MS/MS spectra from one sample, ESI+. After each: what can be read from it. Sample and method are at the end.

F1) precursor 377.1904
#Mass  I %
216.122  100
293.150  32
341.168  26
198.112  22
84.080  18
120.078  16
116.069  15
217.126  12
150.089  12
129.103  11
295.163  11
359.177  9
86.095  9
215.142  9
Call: C16H29N2O8+; most likely C16H28N2O8 as [M+H]+. No structure assigned. RT = 1.2 min

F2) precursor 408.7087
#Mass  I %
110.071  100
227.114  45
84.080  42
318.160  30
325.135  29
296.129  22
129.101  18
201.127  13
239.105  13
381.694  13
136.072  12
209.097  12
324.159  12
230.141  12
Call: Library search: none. No formula scored well. By mass alone: 110.071 C5H8N3+. Possible markers: 110.071 (histidine immonium). RT = 1.0 min

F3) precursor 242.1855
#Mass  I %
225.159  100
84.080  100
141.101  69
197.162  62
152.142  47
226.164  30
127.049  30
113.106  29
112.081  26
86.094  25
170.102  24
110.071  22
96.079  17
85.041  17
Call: Composition C12H24N3O2+; not identified further. This scan alone may not settle the call. RT = 1.3 min

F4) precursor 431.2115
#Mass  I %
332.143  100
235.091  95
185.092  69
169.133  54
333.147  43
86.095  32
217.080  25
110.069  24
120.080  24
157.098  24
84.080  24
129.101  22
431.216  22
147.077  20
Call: C18H31N4O8+; most likely C18H30N4O8 as [M+H]+. No structure assigned. Class: Polypeptides. Confidence 0.87. RT = 1.2 min.
Fragment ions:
  m/z 120.080 C8H10N+
  m/z 129.101 C6H13N2O+
  m/z 147.077 C5H11N2O3+
  m/z 157.098 C7H13N2O2+
  m/z 169.133 C9H17N2O+
  m/z 185.092 C8H13N2O3+
  m/z 235.091 C8H15N2O6+
  m/z 332.143 C13H22N3O7+ loss of C5H9NO
  m/z 431.216 C18H31N4O8+ (precursor)
Structure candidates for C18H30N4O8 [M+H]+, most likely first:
  CC(C)C(N)C(=O)N1CCCC1C(=O)NC(CO)C(=O)NC(CCC(=O)O)C(=O)O (in silico), p=0.19
  not listed, p=0.81

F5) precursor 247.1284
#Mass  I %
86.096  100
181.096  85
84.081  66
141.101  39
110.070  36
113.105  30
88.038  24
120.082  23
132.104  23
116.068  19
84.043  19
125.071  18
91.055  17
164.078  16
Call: Composition C10H19N2O5+; not identified further. This scan alone may not settle the call. RT = 1.3 min

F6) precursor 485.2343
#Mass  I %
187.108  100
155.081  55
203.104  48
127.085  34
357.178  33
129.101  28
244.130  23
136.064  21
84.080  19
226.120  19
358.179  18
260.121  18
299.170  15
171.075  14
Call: Ion formula probably C20H33N6O8+. This scan alone may not settle the call. Confidence 0.62. RT = 1.0 min.
Fragment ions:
  m/z 136.064 C7H8N2O+•
  m/z 155.081 C7H11N2O2+
  m/z 171.075 C5H9N5O2+•
  m/z 187.108 C8H15N2O3+
  m/z 203.104 C9H11N6+
  m/z 244.130 C10H18N3O4+
  m/z 260.121 C5H18N5O7+
  m/z 357.178 C15H25N4O6+

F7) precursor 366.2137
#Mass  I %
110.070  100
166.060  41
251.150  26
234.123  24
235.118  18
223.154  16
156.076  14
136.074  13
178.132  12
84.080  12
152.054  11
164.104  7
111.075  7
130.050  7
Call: Composition C17H28N5O4+; not identified further. Confidence 1.00. RT = 1.0 min.
Fragment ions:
  m/z 84.080 C5H10N+
  m/z 130.050 C5H8NO3+
  m/z 156.076 C6H10N3O2+
  m/z 166.060 C7H8N3O2+
  m/z 234.123 C12H16N3O2+
  m/z 235.118 C11H15N4O2+
  m/z 251.150 C12H19N4O2+

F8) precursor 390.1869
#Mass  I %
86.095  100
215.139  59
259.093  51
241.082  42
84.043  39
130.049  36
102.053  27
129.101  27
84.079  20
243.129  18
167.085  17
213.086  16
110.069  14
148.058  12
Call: [M+H]+ of C16H27N3O8; a weak lead is Glu-Leu-Glu, CC(C)CC(NC(=O)C(N)CCC(=O)O)C(=O)NC(CCC(=O)O)C(=O)O or something close to it. Class: Polypeptides. This scan alone may not settle the call. Confidence 0.57. RT = 1.2 min.
Fragment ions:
  m/z 86.095 C5H12N+
  m/z 129.101 C6H13N2O+
  m/z 130.049 C5H8NO3+
  m/z 167.085 C13H11+
  m/z 213.086 C9H13N2O4+
  m/z 215.139 C10H19N2O3+
  m/z 241.082 C10H13N2O5+
  m/z 259.093 C10H15N2O6+
Structure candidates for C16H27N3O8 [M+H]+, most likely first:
  Glu-Leu-Glu, CC(C)CC(NC(=O)C(N)CCC(=O)O)C(=O)NC(CCC(=O)O)C(=O)O, p=0.57
  Glu-Ile-Glu, CCC(C)C(NC(=O)C(N)CCC(=O)O)C(=O)NC(CCC(=O)O)C(=O)O, p=0.04
  not listed, p=0.39

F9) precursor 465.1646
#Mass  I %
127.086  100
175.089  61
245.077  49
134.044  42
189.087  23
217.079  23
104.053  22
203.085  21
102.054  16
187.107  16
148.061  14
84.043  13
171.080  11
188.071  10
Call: C17H29N4O9S+; most likely C17H28N4O9S as [M+H]+. No structure assigned. Class: Polypeptides. Confidence 0.98. RT = 1.0 min.
Fragment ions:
  m/z 102.054 C4H8NO2+
  m/z 104.053 C4H10NS+
  m/z 134.044 C4H8NO4+
  m/z 148.061 C5H10NO4+
  m/z 171.080 C12H11O+
  m/z 187.107 C8H15N2O3+
  m/z 188.071 C11H10NO2+
  m/z 189.087 C7H13N2O4+
  m/z 245.077 C9H13N2O6+
Structure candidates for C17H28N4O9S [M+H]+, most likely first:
  CSCCC(NC(=O)C(C)N)C(=O)NC(CCC(=O)O)C(=O)NC(CC(=O)O)C(=O)O (in silico), p=0.22
  not listed, p=0.78

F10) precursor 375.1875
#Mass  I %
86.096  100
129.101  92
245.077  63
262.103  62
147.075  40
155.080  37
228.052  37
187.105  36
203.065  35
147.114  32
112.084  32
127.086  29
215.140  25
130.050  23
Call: C15H27N4O7+; most likely C15H26N4O7 as [M+H]+. No structure assigned. This scan alone may not settle the call. Confidence 0.92. RT = 1.0 min.
Fragment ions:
  m/z 86.096 C5H12N+
  m/z 127.086 C6H11N2O+
  m/z 130.050 C5H8NO3+
  m/z 147.114 C6H15N2O2+
  m/z 203.065 C7H11N2O5+
  m/z 215.140 C10H19N2O3+
  m/z 228.052 C12H8N2O3+•
  m/z 245.077 C9H13N2O6+
  m/z 262.103 C9H16N3O6+
Structure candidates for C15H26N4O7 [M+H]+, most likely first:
  Leu-Asn-Glu, CC(C)CC(N)C(=O)NC(CC(N)=O)C(=O)NC(CCC(=O)O)C(=O)O, p=0.07
  Ile-Asn-Glu, CCC(C)C(N)C(=O)NC(CC(N)=O)C(=O)NC(CCC(=O)O)C(=O)O, p=0.06
  not listed, p=0.87

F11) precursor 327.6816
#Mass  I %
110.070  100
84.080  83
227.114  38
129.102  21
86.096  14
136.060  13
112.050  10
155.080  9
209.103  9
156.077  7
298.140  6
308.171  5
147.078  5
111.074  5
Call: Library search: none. No formula scored well. By mass alone: 86.096 C5H12N+, 84.080 C5H10N+. Possible markers: 84.080 (lysine or pipecolate immonium). RT = 1.0 min

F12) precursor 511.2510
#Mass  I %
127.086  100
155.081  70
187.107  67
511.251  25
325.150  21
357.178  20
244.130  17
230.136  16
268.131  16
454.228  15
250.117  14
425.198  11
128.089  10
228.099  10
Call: [M+H]+ of C22H34N6O8; a weak lead is CC(NC(=O)C1CCCN1C(=O)CNC(=O)C1CC(O)CN1C(=O)C1CCCN1C(=O)CN)C(=O)O or something close to it. Confidence 0.68. RT = 1.2 min.
Fragment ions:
  m/z 127.086 C6H11N2O+
  m/z 155.081 C7H11N2O2+
  m/z 187.107 C8H15N2O3+
  m/z 244.130 C10H18N3O4+
  m/z 325.150 C14H21N4O5+
  m/z 357.178 C15H25N4O6+
  m/z 454.228 C20H32N5O7+ loss of C2H3NO
  m/z 511.251 C22H35N6O8+ (precursor)
Structure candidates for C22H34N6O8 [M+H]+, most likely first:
  CC(NC(=O)C1CCCN1C(=O)CNC(=O)C1CC(O)CN1C(=O)C1CCCN1C(=O)CN)C(=O)O, p=0.68
  not listed, p=0.32

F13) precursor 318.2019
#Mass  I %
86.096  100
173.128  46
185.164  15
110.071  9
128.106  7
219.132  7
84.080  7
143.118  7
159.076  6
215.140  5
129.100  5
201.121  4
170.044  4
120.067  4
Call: C14H28N3O5+; most likely C14H27N3O5 as [M+H]+. No structure assigned. Confidence 0.87. RT = 1.3 min.
Fragment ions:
  m/z 84.080 C5H10N+
  m/z 86.096 C5H12N+
  m/z 110.071 C5H8N3+
  m/z 128.106 C7H14NO+
  m/z 143.118 C7H15N2O+
  m/z 159.076 C6H11N2O3+
  m/z 170.044 C7H8NO4+
  m/z 173.128 C8H17N2O2+
  m/z 185.164 C10H21N2O+
  m/z 215.140 C10H19N2O3+
Structure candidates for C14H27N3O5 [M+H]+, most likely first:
  Val-Leu-Ser, CC(C)CC(NC(=O)C(N)C(C)C)C(=O)NC(CO)C(=O)O, p=0.07
  Leu-Ser-Val, CC(C)CC(N)C(=O)NC(CO)C(=O)NC(C(=O)O)C(C)C, p=0.04
  Ser-Leu-Val, CC(C)CC(NC(=O)C(N)CO)C(=O)NC(C(=O)O)C(C)C, p=0.04
  Val-Ile-Ser, CCC(C)C(NC(=O)C(N)C(C)C)C(=O)NC(CO)C(=O)O, p=0.03
  not listed, p=0.82

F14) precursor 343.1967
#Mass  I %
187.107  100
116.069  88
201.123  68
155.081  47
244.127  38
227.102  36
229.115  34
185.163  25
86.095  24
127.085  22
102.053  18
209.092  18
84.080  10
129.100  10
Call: C15H27N4O5+; most likely C15H26N4O5 as [M+H]+. No structure assigned. Class: Polypeptides. Confidence 0.95. RT = 1.4 min.
Fragment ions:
  m/z 155.081 C7H11N2O2+
  m/z 201.123 C9H17N2O3+
  m/z 209.092 C10H13N2O3+
  m/z 227.102 C10H15N2O4+
Structure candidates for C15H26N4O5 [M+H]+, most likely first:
  CC(NC(=O)C1CCCN1C(=O)CNC(=O)C(N)C(C)C)C(=O)O (in silico), p=0.12
  not listed, p=0.88

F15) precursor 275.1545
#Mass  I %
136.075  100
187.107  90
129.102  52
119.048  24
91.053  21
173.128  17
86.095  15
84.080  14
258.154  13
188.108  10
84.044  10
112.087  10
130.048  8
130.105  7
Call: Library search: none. No formula scored well. By mass alone: 86.095 C5H12N+, 84.080 C5H10N+, 84.044 C4H6NO+. Possible markers: 86.095 (leucine or isoleucine immonium). RT = 1.1 min

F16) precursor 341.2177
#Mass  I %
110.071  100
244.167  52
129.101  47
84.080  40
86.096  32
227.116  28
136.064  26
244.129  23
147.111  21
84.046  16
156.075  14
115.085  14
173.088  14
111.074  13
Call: [M+H]+ of C16H28N4O4; a weak lead is prolylprolyllysine, NCCCCC(NC(=O)C1CCCN1C(=O)C1CCCN1)C(=O)O or something close to it. This scan alone may not settle the call. Confidence 0.69. RT = 1.0 min.
Fragment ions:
  m/z 86.096 C5H12N+
  m/z 110.071 C5H8N3+
  m/z 136.064 C7H8N2O+•
  m/z 227.116 C11H17NO4+•
  m/z 244.129 C10H18N3O4+ loss of C6H11N
Structure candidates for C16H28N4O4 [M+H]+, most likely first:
  prolylprolyllysine, NCCCCC(NC(=O)C1CCCN1C(=O)C1CCCN1)C(=O)O, p=0.32
  not listed, p=0.68

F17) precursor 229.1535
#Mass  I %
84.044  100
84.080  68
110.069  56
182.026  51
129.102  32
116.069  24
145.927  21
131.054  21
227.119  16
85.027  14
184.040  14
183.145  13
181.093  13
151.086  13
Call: Composition C11H21N2O3+; not identified further. This scan alone may not settle the call. RT = 1.3 min

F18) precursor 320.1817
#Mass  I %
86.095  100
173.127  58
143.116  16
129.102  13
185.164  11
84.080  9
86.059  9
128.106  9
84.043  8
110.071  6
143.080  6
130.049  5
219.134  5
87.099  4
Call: Composition C13H26N3O6+; not identified further. This scan alone may not settle the call. RT = 1.3 min

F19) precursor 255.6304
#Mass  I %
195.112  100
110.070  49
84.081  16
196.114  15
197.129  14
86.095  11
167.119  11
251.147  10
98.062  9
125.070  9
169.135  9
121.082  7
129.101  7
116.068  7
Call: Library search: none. No formula scored well. RT = 1.2 min

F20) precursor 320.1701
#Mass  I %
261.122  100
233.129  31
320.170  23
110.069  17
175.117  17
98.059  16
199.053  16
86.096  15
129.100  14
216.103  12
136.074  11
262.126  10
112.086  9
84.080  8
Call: [M+H]+ of C15H21N5O3; a weak lead is N=C(N)NCCCC1NC(=O)C(Cc2ccc(O)cc2)NC1=O or something close to it. Confidence 0.62. RT = 1.0 min.
Fragment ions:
  m/z 84.080 C5H10N+
  m/z 86.096 C5H12N+
  m/z 136.074 C6H8N4+•
  m/z 233.129 C13H17N2O2+ loss of C2H5N3O
  m/z 320.170 C15H22N5O3+ (precursor)
Structure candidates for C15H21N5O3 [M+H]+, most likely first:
  N=C(N)NCCCC1NC(=O)C(Cc2ccc(O)cc2)NC1=O, p=0.62
  not listed, p=0.38

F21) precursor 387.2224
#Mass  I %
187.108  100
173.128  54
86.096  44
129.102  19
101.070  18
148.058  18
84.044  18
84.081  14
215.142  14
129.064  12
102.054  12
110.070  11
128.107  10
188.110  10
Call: Ion formula probably C17H31N4O6+. Confidence 0.67. RT = 1.3 min.
Fragment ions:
  m/z 84.044 C4H6NO+
  m/z 84.081 C5H10N+
  m/z 86.096 C5H12N+
  m/z 101.070 C4H9N2O+
  m/z 128.107 C7H14NO+
  m/z 129.102 C6H13N2O+
  m/z 173.128 C8H17N2O2+
  m/z 187.108 C8H15N2O3+
  m/z 215.142 C15H19O+

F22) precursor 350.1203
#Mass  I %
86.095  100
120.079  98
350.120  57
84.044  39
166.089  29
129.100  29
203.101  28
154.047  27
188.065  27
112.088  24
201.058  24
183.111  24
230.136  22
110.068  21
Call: Ion formula probably C15H21NNaO7+. This scan alone may not settle the call. Confidence 0.75. RT = 1.2 min.
Fragment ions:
  m/z 84.044 C4H6NO+
  m/z 86.095 C5H12N+
  m/z 120.079 C6H11NNa+
  m/z 154.047 C5H9NNaO3+
  m/z 350.120 C15H21NNaO7+ (precursor)

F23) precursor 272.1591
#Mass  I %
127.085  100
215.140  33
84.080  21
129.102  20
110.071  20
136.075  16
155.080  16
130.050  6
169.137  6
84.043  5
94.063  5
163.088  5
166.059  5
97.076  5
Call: Ion formula probably C12H22N3O4+. This scan alone may not settle the call. RT = 1.1 min

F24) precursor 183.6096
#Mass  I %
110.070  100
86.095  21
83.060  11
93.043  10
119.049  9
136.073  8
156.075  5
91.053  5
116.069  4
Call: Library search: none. No formula scored well. RT = 1.0 min

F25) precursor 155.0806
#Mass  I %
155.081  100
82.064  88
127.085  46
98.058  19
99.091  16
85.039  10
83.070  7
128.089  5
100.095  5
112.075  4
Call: Composition C7H11N2O2+; not identified further. This scan alone may not settle the call. Confidence 0.96. RT = 0.9 min.
Fragment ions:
  m/z 82.064 C5H8N+ loss of C2H3NO2
  m/z 85.039 C3H5N2O+ loss of C4H6O
  m/z 99.091 C5H11N2+ loss of C2O2
  m/z 112.075 C6H10NO+ loss of HNCO
  m/z 155.081 C7H11N2O2+ (precursor)
Structure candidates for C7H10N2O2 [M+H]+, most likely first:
  Cyclo-prolylglycine, O=C1NCC(=O)N2CCCC12, p=0.32
  3-prop-2-enylpiperazine-2,5-dione, C=CCC1NC(=O)CNC1=O, p=0.05
  3,9-diazabicyclo[3.3.1]nonane-2,4-dione, O=C1NC(=O)C2CCCC1N2, p=0.04
  not listed, p=0.59

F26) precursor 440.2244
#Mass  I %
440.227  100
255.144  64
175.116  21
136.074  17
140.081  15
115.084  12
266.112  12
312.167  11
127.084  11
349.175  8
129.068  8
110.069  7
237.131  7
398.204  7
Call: C18H30N7O6+; most likely C18H29N7O6 as [M+H]+. No structure assigned. Class: Polypeptides. This scan alone may not settle the call. Confidence 0.86. RT = 1.0 min.
Fragment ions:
  m/z 136.074 C6H8N4+•
  m/z 140.081 C6H10N3O+
  m/z 237.131 C6H17N6O4+
  m/z 255.144 C11H19N4O3+
  m/z 312.167 C13H22N5O4+
  m/z 349.175 C16H23N5O4+•
  m/z 398.204 C17H28N5O6+ loss of CH2N2
  m/z 440.227 C18H30N7O6+ (precursor)
Structure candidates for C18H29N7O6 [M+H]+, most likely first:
  N=C(N)NCCCC(NC(=O)C1CCCN1C(=O)CNC(=O)C1CCC(=O)N1)C(=O)O (in silico), p=0.13
  not listed, p=0.87

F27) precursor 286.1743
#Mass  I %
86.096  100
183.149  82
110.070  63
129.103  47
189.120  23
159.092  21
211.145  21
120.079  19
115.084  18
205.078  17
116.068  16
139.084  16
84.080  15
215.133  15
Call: C13H24N3O4+; most likely C13H23N3O4 as [M+H]+. No structure assigned. This scan alone may not settle the call. Confidence 0.76. RT = 1.3 min.
Fragment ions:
  m/z 84.080 C5H10N+
  m/z 86.096 C5H12N+
  m/z 110.070 C5H8N3+
  m/z 129.103 C6H13N2O+
  m/z 159.092 C10H11N2+
  m/z 183.149 C10H19N2O+
  m/z 211.145 C11H19N2O2+ loss of C2H5NO2
Structure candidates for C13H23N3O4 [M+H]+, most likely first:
  Gly-Leu-Pro, CC(C)CC(NC(=O)CN)C(=O)N1CCCC1C(=O)O, p=0.11
  CC(C)CC(N)C(=O)NCC(=O)N1CCCC1C(=O)O, p=0.09
  Gly-Ile-Pro, CCC(C)C(NC(=O)CN)C(=O)N1CCCC1C(=O)O, p=0.08
  Ala-Val-Pro, CC(N)C(=O)NC(C(=O)N1CCCC1C(=O)O)C(C)C, p=0.08
  Ile-Gly-Pro, CCC(C)C(N)C(=O)NCC(=O)N1CCCC1C(=O)O, p=0.07
  not listed, p=0.57

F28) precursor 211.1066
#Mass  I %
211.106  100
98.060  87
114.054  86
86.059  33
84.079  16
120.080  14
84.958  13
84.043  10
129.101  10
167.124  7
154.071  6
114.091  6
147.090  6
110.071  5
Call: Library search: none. No formula scored well. By mass alone: 120.080 C8H10N+. Possible markers: 120.080 (phenylalanine immonium). RT = 1.2 min

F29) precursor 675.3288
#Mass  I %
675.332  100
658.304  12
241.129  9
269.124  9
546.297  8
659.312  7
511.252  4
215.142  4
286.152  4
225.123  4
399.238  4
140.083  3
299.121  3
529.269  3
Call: C27H47N8O12+; most likely C27H46N8O12 as [M+H]+. No structure assigned. This scan alone may not settle the call. Confidence 0.74. RT = 1.4 min.
Fragment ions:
  m/z 215.142 C15H19O+
  m/z 225.123 C11H17N2O3+
  m/z 286.152 C11H20N5O4+
  m/z 529.269 C20H41N4O12+
  m/z 658.304 C27H44N7O12+ loss of NH3
  m/z 659.312 C27H45N7O12+•
  m/z 675.332 C27H47N8O12+ (precursor)
Structure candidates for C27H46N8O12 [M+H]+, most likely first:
  CC(C)CC(NC(=O)C(CCC(=O)O)NC(=O)C(N)CCCN=C(N)N)C(=O)NC(CCC(=O)O)C(=O)NC(CCC(=O)O)C(=O)O, p=0.12
  CCC(C)C(NC(=O)C(CCC(=O)O)NC(=O)C(N)CCCNC(=N)N)C(=O)NC(CCC(=O)O)C(=O)NC(CCC(=O)O)C(=O)O (in silico), p=0.03
  not listed, p=0.85

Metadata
Organism or sample type: Cutibacterium acnes
Acquired on: maXis
Material: bacterial culture
Medium: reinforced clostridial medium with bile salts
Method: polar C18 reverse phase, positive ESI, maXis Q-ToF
Strain: Propionibacterium acnes HL059PA1
Time: 72 h anaerobic incubation
Extract: methanol
Title: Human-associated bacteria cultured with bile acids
